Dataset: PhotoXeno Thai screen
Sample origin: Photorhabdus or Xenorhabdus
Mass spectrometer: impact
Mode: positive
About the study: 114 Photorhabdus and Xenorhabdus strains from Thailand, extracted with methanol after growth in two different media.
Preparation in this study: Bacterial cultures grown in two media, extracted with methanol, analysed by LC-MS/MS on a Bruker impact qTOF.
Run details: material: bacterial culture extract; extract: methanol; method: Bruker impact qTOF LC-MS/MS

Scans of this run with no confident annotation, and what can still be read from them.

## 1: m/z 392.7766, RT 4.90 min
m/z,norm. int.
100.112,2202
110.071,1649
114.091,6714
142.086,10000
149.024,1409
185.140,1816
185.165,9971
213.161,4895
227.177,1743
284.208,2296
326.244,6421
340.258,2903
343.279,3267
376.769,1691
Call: Small ions: 100.112 C6H14N+.

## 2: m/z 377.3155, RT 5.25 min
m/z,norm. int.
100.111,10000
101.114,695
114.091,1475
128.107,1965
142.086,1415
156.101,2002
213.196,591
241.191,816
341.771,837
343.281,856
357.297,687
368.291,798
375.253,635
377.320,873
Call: Small ions: 100.111 C6H14N+. Formula candidates: C23H41N2O2+ (65% of fragment height).

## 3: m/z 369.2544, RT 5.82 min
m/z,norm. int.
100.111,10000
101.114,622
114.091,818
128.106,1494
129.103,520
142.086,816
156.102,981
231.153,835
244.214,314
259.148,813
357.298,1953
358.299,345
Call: Small ions: 100.111 C6H14N+. Formula candidates: C20H37N2O2S+ (74% of fragment height).

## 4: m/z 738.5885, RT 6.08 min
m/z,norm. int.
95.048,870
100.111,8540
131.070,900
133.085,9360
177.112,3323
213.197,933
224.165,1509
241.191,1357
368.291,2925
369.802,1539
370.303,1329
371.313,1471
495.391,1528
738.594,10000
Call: Small ions: 100.111 C6H14N+. Formula candidates: C43H80NO8+ (91% of fragment height).

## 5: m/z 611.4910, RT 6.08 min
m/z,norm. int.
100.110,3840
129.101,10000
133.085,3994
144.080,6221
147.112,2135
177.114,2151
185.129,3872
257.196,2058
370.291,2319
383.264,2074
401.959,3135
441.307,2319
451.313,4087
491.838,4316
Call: Small ions: 100.110 C6H14N+.

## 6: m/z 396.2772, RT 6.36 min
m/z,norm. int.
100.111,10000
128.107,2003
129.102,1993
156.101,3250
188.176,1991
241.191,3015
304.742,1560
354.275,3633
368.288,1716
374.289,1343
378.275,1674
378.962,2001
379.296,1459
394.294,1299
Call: Small ions: 100.111 C6H14N+.

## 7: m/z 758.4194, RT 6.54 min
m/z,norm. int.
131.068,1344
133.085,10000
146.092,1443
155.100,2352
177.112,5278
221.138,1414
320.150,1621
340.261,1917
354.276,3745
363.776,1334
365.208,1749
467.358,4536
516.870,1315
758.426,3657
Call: Formula candidates: C45H60NO9+ (75% of fragment height).

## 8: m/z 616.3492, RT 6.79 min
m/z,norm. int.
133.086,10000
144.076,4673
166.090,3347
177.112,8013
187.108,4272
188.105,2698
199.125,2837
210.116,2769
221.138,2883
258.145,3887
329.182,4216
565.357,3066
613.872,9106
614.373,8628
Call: Unknown.
